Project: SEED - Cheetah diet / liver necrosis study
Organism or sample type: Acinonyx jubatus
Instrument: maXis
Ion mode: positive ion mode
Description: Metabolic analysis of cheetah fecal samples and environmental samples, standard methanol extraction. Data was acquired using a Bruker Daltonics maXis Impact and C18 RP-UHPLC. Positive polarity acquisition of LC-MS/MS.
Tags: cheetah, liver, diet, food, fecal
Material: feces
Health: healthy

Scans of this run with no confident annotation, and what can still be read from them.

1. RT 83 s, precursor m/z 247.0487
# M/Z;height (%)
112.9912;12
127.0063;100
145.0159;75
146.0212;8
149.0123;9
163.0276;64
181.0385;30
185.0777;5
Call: Reads as calcium adduct ion (CaC8H15O6+).

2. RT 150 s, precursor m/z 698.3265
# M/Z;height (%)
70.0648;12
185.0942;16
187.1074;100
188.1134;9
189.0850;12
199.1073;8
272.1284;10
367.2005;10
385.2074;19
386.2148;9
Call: Small ions: 70.0648 C4H8N+.

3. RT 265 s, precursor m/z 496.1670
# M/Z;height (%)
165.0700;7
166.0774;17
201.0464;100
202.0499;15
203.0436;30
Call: Tentatively O=C(COCCN1CCN(C(c2ccccc2)c2ccc(Cl)cc2)CC1)NCCS(=O)(=O)O (C23H30ClN3O5S, [M+H]+).
Structure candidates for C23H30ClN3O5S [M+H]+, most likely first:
0.56 O=C(COCCN1CCN(C(c2ccccc2)c2ccc(Cl)cc2)CC1)NCCS(=O)(=O)O
0.44 other
Annotated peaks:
m/z 203.0436 C10H7N2O3+
m/z 165.0700 C13H9+

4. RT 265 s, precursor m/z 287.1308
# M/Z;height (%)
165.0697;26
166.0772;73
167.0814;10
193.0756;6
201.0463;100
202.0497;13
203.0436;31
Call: Likely 1-[(4-Chlorophenyl)phenylmethyl]piperazine, Clc1ccc(C(c2ccccc2)N2CCNCC2)cc1 (C17H19ClN2, [M+H]+).
Structure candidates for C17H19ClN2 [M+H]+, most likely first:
0.86 1-[(4-Chlorophenyl)phenylmethyl]piperazine, Clc1ccc(C(c2ccccc2)N2CCNCC2)cc1
0.14 other
Annotated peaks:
m/z 201.0463 C13H10Cl+ from *C(c1ccccc1)c1ccc(Cl)cc1
m/z 166.0772 C13H10+•
m/z 165.0697 C13H9+

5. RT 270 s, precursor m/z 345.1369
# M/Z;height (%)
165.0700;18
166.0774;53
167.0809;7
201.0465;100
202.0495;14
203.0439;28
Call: Likely De(carboxymethoxy) cetirizine acetic acid, O=C(O)CN1CCN(C(c2ccccc2)c2ccc(Cl)cc2)CC1 (C19H21ClN2O2, [M+H]+). Likely class: Benzene and substituted derivatives.
Structure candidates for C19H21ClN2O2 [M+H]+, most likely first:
0.78 De(carboxymethoxy) cetirizine acetic acid, O=C(O)CN1CCN(C(c2ccccc2)c2ccc(Cl)cc2)CC1
0.22 other
Annotated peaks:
m/z 201.0465 C13H10Cl+ from *C(c1ccccc1)c1ccc(Cl)cc1
m/z 166.0774 C13H10+•
m/z 165.0700 C13H9+

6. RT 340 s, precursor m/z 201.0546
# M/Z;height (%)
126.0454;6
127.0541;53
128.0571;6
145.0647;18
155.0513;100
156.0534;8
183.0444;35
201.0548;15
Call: C12H9O3+; most likely C12H8O3 as [M+H]+. No structure assigned.
Annotated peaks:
m/z 201.0548 C12H9O3+ (precursor)
m/z 183.0444 C12H7O2+ (H2O lost)
m/z 145.0647 C10H9O+ (C2O2 lost)
m/z 127.0541 C10H7+ (C2H2O3 lost)

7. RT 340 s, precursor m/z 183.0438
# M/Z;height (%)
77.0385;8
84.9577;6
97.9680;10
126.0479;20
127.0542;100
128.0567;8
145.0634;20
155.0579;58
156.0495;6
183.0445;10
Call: Reads as calcium adduct ion (CaC6H11N2O2+).

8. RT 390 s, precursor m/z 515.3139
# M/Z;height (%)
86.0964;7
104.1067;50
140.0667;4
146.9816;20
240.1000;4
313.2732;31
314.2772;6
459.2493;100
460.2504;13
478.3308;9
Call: Precursor loses C4H8 to 459.2493. Small ions: 104.1067 C5H14NO+, 86.0964 C5H12N+. Commonly read as 104.1067 (choline), though other structures fit.

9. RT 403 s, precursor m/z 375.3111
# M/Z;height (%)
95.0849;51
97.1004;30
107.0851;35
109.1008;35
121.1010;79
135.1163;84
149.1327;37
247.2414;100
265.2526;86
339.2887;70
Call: Likely the lipid MG 18:0;O (C21H42O5, [M+H]+).
Annotated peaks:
m/z 339.2887 C21H39O3+ (2 H2O lost)
m/z 265.2526 C18H33O+
m/z 247.2414 C18H31+
m/z 149.1327 C11H17+
m/z 135.1163 C10H15+
m/z 121.1010 C9H13+
m/z 109.1008 C8H13+
m/z 107.0851 C8H11+
m/z 97.1004 C7H13+
m/z 95.0849 C7H11+

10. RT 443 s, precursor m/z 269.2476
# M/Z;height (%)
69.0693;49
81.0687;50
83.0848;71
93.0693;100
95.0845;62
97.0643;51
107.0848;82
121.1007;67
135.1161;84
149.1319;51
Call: Likely the lipid FA 16:1 methyl ester (C17H32O2, [M+H]+).
Annotated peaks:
m/z 135.1161 C10H15+
m/z 121.1007 C9H13+
m/z 107.0848 C8H11+
m/z 97.0643 C6H9O+
m/z 95.0845 C7H11+
m/z 93.0693 C7H9+
m/z 83.0848 C6H11+
m/z 81.0687 C6H9+
m/z 69.0693 C5H9+

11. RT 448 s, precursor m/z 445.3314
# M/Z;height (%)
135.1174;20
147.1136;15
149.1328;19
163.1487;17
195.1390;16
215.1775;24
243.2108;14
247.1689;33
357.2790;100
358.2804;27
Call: Tentatively CC(CCC(=O)OCC=CCO)C1CCC2C3CCC4CC(O)CCC4(C)C3CC(O)C12C (C28H46O5, [M+H-H2O]+).
Structure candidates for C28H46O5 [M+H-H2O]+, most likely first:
0.57 CC(CCC(=O)OCC=CCO)C1CCC2C3CCC4CC(O)CCC4(C)C3CC(O)C12C
0.16 CC(CCC(=O)OCC=CCO)C1CCC2C3C(O)CC4CC(O)CCC4(C)C3CCC12C
0.27 other
Annotated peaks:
m/z 357.2790 C24H37O2+ (C4H8O2 lost)
m/z 247.1689 C16H23O2+
m/z 243.2108 C18H27+
m/z 149.1328 C11H17+

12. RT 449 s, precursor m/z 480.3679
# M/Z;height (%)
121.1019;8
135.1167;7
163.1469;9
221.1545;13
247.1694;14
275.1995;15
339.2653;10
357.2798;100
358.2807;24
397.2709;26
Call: Ion formula C28H50NO5+; adduct and structure open. Another ion of the same compound would help confirm this. Much of the strong signal is not assigned to this ion.

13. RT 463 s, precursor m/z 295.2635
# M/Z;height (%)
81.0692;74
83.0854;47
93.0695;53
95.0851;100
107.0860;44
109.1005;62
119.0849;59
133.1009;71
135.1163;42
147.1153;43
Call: C19H35O2+; most likely C19H34O2 as [M+H]+. No structure assigned.
Annotated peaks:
m/z 135.1163 C10H15+
m/z 133.1009 C10H13+
m/z 119.0849 C9H11+
m/z 109.1005 C8H13+
m/z 107.0860 C8H11+
m/z 95.0851 C7H11+
m/z 93.0695 C7H9+
m/z 83.0854 C6H11+
m/z 81.0692 C6H9+

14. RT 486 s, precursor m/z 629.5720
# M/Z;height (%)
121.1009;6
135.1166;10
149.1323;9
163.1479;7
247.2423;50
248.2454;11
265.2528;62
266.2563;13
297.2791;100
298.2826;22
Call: Ion formula C38H77O6+; adduct and structure open.

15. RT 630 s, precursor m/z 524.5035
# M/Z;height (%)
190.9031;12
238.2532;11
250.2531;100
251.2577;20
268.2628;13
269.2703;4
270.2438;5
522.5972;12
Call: Ion formula C33H66NO3+; adduct and structure open.

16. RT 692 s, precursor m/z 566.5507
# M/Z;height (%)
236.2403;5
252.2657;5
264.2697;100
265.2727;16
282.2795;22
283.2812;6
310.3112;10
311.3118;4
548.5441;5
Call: Ion formula C36H72NO3+; adduct and structure open. A better scan would help confirm this.
